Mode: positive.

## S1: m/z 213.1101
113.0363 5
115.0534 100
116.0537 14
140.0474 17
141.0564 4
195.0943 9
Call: Tentative formulas, best first: C11H17O4+ 0.16. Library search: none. Retention time: 429 s.

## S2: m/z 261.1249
97.0341 17
103.0534 100 C8H7+
104.0598 15
105.0612 12
106.0680 8
114.0527 16 C5H8NO2+
118.0618 16
120.0837 43
121.0752 38 C7H9N2+
131.0355 6
136.0439 4
234.9711 7
Call: Likely formula C14H16N2O3 ([M+H]+, ion C14H17N2O3+). A better scan would help confirm this. Retention time: 439 s.

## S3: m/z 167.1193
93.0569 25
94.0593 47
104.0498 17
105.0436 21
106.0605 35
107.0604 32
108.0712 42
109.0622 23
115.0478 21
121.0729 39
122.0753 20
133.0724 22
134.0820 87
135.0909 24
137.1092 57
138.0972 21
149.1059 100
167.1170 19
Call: Best ion formula, uncertain: C9H15N2O+. A better scan would help confirm this. Retention time: 446 s.

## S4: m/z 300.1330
103.0503 6 C3H7N2O2+
113.0661 4
120.0764 3
130.0651 13 C9H8N+
131.0646 5
132.0472 7
157.0736 3
158.0649 4
167.0635 3
281.0940 5
282.1211 45 C16H16N3O2+
283.1080 100 C16H15N2O3+
284.1134 19
300.1373 28
Call: Likely formula C16H17N3O3 ([M+H]+, ion C16H18N3O3+). A better scan would help confirm this. Retention time: 447 s.
Structure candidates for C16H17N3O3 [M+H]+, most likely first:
0.44 O=C1C2CC3(O)c4ccccc4NC3N2C(=O)C2CCCN12
0.56 other

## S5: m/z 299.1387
111.0900 1 C6H11N2+
115.0541 2 C9H7+
132.0513 1
154.0717 1
155.0721 1
181.0743 1 C12H9N2+
182.0829 3
206.0810 1 C11H12NO3+
221.1044 1 C15H13N2+
249.0998 4 C16H13N2O+
267.1084 10 C16H15N2O2+
268.1126 2
269.1313 2
270.1278 1
281.1288 13 C17H17N2O2+
282.1264 5
283.1111 6
299.1381 100 precursor
Call: Best ion formula, uncertain: C17H19N2O3+. A better scan would help confirm this. Retention time: 476 s.

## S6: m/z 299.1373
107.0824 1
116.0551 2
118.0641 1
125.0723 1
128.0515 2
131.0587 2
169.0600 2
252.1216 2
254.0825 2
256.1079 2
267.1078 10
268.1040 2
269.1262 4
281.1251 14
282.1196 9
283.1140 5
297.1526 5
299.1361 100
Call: Best ion formula, uncertain: C17H19N2O3+. A better scan would help confirm this. Retention time: 481 s.

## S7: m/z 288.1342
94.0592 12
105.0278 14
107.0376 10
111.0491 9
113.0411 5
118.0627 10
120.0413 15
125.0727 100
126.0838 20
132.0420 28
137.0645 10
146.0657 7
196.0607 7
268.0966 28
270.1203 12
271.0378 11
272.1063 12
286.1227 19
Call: Best ion formula, uncertain: C15H18N3O3+. A better scan would help confirm this. Some main peaks are unassigned, so the spectrum may be mixed. Retention time: 503 s.

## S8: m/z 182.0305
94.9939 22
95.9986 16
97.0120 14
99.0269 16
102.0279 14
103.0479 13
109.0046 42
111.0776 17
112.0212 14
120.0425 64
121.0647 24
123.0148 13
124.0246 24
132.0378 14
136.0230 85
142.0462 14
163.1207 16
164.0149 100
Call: Losses from the precursor: CH2O2 to 136.0230. By mass alone: 103.0479 C3H7N2O2+. No confident formula. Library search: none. Retention time: 510 s.

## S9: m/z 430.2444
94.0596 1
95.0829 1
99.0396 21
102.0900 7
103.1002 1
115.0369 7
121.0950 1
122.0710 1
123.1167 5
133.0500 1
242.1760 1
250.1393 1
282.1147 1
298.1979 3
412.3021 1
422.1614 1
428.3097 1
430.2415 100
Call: Losses from the precursor: C5H8O4 to 298.1979. By mass alone: 123.1167 C9H15+, 121.0950 C4H13N2O2+. No confident formula. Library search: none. Retention time: 512 s.

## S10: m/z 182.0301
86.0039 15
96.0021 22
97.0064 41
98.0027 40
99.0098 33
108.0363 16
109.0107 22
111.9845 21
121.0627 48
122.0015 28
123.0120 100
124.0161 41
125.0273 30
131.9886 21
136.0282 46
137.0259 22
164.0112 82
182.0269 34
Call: No confident formula. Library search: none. Retention time: 515 s.

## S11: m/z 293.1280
103.0502 7 C3H7N2O2+
106.0636 5 C7H8N+
119.0607 5 C7H7N2+
120.0427 33 C7H6NO+
122.0656 4
130.0636 100 C9H8N+
131.0661 10
133.0472 5
148.0718 6
149.1081 4
158.0592 9 C10H8NO+
195.0879 4
256.1374 5
275.1295 11
276.1113 8
276.1868 8
291.2647 5
293.1255 42 precursor
Call: Likely formula C18H16N2O2 ([M+H]+, ion C18H17N2O2+). A better scan would help confirm this. Retention time: 521 s.

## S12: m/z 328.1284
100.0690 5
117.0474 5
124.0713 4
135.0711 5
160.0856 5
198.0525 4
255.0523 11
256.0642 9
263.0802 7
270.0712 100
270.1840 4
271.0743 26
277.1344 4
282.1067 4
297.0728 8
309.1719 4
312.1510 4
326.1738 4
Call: Best ion formula, uncertain: C20H19NNaO2+. Another ion of the same compound would help confirm this. Some main peaks are unassigned, so the spectrum may be mixed. Retention time: 527 s.

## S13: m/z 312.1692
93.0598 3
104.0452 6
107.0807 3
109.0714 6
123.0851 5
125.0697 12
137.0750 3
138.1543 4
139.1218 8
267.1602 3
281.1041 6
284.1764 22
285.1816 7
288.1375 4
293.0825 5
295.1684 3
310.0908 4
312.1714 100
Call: Tentative formulas, best first: C18H22N3O2+ 0.10. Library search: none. Retention time: 540 s.

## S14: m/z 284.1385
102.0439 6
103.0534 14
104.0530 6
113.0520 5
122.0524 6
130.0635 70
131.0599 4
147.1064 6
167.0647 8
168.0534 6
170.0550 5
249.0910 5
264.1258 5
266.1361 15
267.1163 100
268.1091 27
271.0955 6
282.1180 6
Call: Best ion formula, uncertain: C16H18N3O2+. A better scan would help confirm this. Retention time: 557 s.

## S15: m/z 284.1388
102.0435 3
103.0517 24
104.0546 5
115.0523 5 C9H7+
118.0582 4
128.0498 7 C9H6N+
130.0650 100 C9H8N+
131.0668 12
132.0763 4
267.1089 24 C16H15N2O2+
284.1350 8 precursor
Call: [M+H]+ of C16H17N3O2; a weak lead is cyclo(L-Trp-L-Pro), O=C1NC(Cc2c[nH]c3ccccc23)C(=O)N2CCCC12 or something close to it. Retention time: 559 s.
Structure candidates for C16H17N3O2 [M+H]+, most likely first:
0.39 cyclo(L-Trp-L-Pro), O=C1NC(Cc2c[nH]c3ccccc23)C(=O)N2CCCC12
0.61 other

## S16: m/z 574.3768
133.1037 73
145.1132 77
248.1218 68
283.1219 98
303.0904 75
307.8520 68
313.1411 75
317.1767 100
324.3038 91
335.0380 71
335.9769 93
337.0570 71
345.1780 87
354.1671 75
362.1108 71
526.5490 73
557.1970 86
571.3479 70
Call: Best ion formula, uncertain: C33H52NO7+. A better scan would help confirm this. Retention time: 575 s.

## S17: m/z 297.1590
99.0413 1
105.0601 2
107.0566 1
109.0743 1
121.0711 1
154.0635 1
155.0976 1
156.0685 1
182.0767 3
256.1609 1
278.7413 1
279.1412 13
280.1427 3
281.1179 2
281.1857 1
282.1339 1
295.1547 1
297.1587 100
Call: Best ion formula, uncertain: C18H21N2O2+. A better scan would help confirm this. Retention time: 577 s.

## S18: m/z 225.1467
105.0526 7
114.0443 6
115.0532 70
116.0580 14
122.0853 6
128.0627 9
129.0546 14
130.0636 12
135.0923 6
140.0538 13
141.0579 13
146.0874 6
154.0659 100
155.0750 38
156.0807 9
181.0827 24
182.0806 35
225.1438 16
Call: Best ion formula, uncertain: C13H21O3+. A better scan would help confirm this. Some main peaks are unassigned, so the spectrum may be mixed. Retention time: 586 s.

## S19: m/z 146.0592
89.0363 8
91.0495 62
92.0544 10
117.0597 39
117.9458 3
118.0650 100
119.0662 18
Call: Ion formula C9H8NO+; adduct and structure open. A better scan would help confirm this. Some main peaks are unassigned, so the spectrum may be mixed. Retention time: 592 s.

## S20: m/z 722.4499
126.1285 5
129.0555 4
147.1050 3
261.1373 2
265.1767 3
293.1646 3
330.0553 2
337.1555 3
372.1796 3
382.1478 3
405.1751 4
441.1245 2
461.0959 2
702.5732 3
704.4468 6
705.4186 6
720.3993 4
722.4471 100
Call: Losses from the precursor: NH3 to 705.4186. By mass alone: 126.1285 C8H16N+. No confident formula. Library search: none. Retention time: 616 s.

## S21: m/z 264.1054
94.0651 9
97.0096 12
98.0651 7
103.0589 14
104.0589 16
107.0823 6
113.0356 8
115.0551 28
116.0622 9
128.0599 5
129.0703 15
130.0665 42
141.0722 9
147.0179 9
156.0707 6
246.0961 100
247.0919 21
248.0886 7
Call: Tentative formulas, best first: C14H18NO2S+ 0.48. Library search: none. Retention time: 636 s.

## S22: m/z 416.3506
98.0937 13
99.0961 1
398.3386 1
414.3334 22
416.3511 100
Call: Ion formula C27H46NO2+; adduct and structure open. Retention time: 658 s.

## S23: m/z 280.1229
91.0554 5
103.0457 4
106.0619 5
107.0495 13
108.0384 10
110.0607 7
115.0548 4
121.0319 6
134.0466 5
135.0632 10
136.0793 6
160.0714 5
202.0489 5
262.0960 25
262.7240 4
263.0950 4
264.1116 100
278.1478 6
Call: Best ion formula, uncertain: C12H18N5OS+. A better scan would help confirm this. Some main peaks are unassigned, so the spectrum may be mixed. Retention time: 659 s.

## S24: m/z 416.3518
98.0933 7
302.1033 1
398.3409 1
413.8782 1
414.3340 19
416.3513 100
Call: Ion formula C27H46NO2+; adduct and structure open. Retention time: 663 s.

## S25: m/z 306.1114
102.0408 1
129.0609 1
130.0614 2
217.0863 1 C13H13O3+
246.0855 2
274.0854 16 C18H12NO2+
275.0878 2
276.0871 1
288.1569 1
302.1869 1
306.1114 100 precursor
Call: Best ion formula, uncertain: C19H16NO3+. Retention time: 664 s.

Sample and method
Sample origin: Bacteria (unidentified marine isolate)
MS platform: micrOTOF-Q II
Preparation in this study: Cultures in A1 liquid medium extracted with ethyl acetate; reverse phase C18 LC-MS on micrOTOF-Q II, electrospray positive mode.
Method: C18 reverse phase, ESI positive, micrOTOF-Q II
Material: bacterial culture extract
Insecticidal activity class: C
Extract: ethyl acetate
Medium: A1 liquid medium
Project: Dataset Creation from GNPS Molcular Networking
